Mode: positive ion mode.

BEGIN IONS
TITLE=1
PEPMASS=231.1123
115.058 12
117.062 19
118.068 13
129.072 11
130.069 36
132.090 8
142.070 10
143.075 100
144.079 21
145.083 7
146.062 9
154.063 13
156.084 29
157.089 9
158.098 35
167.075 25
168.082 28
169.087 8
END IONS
Ion formula probably C13H15N2O2+. This scan alone may not settle the call. Much of the strong signal is not assigned to this ion. RT = 176 s

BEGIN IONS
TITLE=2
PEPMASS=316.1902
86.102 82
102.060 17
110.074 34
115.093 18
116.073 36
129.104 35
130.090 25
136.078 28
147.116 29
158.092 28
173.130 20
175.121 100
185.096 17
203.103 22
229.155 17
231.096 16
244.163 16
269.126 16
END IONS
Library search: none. No formula scored well. RT = 161 s

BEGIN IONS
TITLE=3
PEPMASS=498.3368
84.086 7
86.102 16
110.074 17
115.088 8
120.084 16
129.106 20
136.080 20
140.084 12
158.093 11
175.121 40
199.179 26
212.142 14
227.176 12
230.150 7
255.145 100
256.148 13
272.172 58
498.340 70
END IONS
C23H44N7O5+; most likely C23H43N7O5 as [M+H]+. No structure assigned. Class: Polypeptides. Confidence 0.87. RT = 157 s.
Peaks:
- 158.093 = C6H12N3O2+
- 227.176 = C12H23N2O2+
- 230.150 = C10H20N3O3+
- 255.145 = C11H19N4O3+
- 272.172 = C11H22N5O3+
- 498.340 = C23H44N7O5+ (precursor)
Ranked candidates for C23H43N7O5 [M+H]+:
- CCC(C)C(N)C(=O)NC(C(=O)N1CCCC1C(=O)NC(CCCNC(=N)N)C(=O)O)C(C)CC (in silico), p=0.05
- CCC(C)C(NC(=O)C(N)CC(C)C)C(=O)N1CCCC1C(=O)NC(CCCNC(=N)N)C(=O)O (in silico), p=0.03
- CCC(C)C(N)C(=O)NC(CC(C)C)C(=O)N1CCCC1C(=O)NC(CCCNC(=N)N)C(=O)O (in silico), p=0.03
- something else, p=0.89

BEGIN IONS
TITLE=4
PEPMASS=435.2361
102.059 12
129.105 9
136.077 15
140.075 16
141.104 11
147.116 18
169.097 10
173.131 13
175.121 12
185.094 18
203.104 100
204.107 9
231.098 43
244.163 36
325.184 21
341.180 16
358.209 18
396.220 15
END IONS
Likely magnesium adduct ion: MgC15H38N3O8Na+. Confidence 0.59. RT = 162 s

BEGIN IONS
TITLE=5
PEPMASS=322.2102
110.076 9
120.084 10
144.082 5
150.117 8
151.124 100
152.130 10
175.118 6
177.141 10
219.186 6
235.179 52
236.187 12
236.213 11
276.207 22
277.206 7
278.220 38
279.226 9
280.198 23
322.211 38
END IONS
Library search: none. No formula scored well. Neutral losses: CH2O2 to 276.207, C3H2O3 to 236.213. RT = 169 s

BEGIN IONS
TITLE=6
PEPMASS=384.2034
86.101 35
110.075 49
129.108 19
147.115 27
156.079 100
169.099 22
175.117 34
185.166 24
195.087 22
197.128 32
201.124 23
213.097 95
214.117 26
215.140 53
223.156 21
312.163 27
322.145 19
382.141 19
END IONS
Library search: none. No formula scored well. RT = 175 s

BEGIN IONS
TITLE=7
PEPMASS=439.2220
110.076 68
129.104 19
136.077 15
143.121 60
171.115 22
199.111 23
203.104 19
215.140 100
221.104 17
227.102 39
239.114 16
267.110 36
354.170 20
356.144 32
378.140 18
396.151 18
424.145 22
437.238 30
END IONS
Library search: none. No formula scored well. RT = 165 s

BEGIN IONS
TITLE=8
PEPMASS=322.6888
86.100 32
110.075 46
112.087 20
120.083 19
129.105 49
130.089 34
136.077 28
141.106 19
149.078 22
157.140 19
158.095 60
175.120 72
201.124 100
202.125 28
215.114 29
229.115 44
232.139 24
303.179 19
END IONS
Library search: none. No formula scored well. Small ions: 112.087 C5H10N3+. RT = 180 s

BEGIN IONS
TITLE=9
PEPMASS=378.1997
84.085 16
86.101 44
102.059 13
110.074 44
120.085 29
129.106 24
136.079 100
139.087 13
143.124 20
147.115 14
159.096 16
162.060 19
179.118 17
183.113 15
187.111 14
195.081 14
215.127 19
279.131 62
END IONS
Ion formula probably C19H28N3O5+. This ion alone may not settle the call. Much of the strong signal is not assigned to this ion. RT = 172 s

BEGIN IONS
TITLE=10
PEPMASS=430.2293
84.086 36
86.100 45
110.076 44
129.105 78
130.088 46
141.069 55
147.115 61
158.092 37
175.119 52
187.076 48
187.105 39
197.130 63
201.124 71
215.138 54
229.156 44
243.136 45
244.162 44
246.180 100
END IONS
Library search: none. No formula scored well. Small ions: 158.092 C6H12N3O2+. RT = 168 s

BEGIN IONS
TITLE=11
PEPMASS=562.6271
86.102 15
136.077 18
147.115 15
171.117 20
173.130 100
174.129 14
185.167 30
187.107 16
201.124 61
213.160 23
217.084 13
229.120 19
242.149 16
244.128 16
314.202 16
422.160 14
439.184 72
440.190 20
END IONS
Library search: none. No formula scored well. Small ions: 171.117 C13H15+. RT = 183 s

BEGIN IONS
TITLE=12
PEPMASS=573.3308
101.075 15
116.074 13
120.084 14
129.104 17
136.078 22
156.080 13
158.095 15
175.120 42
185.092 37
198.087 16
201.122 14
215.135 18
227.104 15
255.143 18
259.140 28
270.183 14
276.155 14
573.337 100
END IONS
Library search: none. No formula scored well. Small ions: 156.080 C11H10N+. RT = 178 s

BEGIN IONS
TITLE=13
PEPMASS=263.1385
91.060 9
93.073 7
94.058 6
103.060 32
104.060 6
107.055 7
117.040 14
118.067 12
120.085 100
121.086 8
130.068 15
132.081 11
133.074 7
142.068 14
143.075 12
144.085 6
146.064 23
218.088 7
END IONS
Ion formula probably C14H19N2O3+. Much of the strong signal is not assigned to this ion. RT = 172 s

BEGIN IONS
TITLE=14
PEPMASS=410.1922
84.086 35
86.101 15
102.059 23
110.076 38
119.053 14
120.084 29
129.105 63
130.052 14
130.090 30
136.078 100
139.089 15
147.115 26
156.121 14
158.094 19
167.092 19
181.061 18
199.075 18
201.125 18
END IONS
Ion formula probably C19H28N3O7+. This scan alone may not settle the call. Much of the strong signal is not assigned to this ion. RT = 167 s

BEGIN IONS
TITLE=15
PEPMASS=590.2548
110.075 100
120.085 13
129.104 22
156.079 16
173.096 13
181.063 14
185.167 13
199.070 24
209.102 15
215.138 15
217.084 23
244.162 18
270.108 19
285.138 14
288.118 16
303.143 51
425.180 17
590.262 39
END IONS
C26H36N7O9+; most likely C26H35N7O9 as [M+H]+. No structure assigned. Class: Polypeptides. This scan alone may not settle the call. Confidence 0.90. RT = 183 s.
Peaks:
- 173.096 = C12H13O+
- 209.102 = C8H17O6+
- 217.084 = C9H9N6O+
- 270.108 = C11H16N3O5+
- 285.138 = C20H17N2+
- 303.143 = C14H23O7+
- 590.262 = C26H36N7O9+ (precursor)
Ranked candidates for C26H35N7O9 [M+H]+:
- CC(NC(=O)C(CO)NC(=O)C(N)CCC(=O)O)C(=O)NC(Cc1cnc[nH]1)C(=O)NC(Cc1ccccc1)C(=O)O (in silico), p=0.17
- something else, p=0.83

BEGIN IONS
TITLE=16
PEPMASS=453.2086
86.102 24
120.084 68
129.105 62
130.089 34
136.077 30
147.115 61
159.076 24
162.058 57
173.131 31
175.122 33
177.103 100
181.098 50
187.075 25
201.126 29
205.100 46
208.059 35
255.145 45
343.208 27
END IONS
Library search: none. No formula scored well. Neutral losses: C12H20O10 to 129.105. Small ions: 159.076 C6H11N2O3+. RT = 171 s

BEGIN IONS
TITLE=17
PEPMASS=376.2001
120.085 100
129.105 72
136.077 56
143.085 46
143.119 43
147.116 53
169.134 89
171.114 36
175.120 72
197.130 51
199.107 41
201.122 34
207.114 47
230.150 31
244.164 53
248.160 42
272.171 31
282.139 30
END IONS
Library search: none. No formula scored well. Small ions: 143.085 C11H11+. RT = 168 s

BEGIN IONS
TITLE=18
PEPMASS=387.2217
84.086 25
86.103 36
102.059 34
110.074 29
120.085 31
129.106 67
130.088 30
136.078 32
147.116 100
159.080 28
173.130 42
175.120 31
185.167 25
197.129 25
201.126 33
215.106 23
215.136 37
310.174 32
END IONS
Ion formula probably C17H31N4O6+. This ion alone may not settle the call. RT = 184 s

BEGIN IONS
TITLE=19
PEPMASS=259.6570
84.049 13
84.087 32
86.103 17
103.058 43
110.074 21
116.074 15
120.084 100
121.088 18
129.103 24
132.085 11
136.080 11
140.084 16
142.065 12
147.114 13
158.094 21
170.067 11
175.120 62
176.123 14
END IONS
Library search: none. No formula scored well. RT = 157 s

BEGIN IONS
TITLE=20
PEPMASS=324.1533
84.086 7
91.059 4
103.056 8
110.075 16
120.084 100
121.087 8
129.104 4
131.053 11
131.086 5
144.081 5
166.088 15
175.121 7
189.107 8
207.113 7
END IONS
Composition C15H22N3O5+; not identified further. This scan alone may not settle the call. Much of the strong signal is not assigned to this ion. RT = 159 s

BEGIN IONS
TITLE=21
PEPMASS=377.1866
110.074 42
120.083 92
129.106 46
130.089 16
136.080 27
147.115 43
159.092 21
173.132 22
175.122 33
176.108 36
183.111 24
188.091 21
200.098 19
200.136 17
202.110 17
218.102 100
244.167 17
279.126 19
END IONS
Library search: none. No formula scored well. Small ions: 159.092 C10H11N2+. Possible markers: 159.092 (tryptophan immonium). RT = 175 s

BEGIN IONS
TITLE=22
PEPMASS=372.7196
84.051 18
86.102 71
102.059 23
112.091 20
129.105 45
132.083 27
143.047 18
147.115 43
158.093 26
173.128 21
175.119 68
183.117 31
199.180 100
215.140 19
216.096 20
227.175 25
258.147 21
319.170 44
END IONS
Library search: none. No formula scored well. Small ions: 158.093 C6H12N3O2+. RT = 158 s

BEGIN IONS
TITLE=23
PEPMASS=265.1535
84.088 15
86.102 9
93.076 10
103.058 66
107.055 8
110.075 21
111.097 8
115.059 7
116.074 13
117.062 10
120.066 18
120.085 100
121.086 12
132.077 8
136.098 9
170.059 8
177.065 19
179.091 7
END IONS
C14H21N2O3+; most likely C14H20N2O3 as [M+H]+. No structure assigned. Much of the strong signal is not assigned to this ion. RT = 175 s

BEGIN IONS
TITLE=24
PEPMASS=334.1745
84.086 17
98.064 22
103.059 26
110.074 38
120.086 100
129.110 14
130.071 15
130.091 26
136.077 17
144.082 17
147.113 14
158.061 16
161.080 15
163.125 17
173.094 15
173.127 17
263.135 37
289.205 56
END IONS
Ion formula probably C17H24N3O4+. This ion alone may not settle the call. Much of the strong signal is not assigned to this ion. RT = 183 s

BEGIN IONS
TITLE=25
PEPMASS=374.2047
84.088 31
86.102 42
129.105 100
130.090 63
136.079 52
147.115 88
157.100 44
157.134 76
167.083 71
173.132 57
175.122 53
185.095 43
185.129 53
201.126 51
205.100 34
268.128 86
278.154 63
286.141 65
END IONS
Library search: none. No formula scored well. Small ions: 173.132 C13H17+, 157.134 C8H17N2O+. RT = 161 s

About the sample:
Organism: Mus musculus
Mass spectrometer: maXis 4G
Sample metadata: extract: methanol-water (7:3); treatment: taurocholic acid gavage; material: caecum
Data set: Bile acids gavage experiment
MassIVE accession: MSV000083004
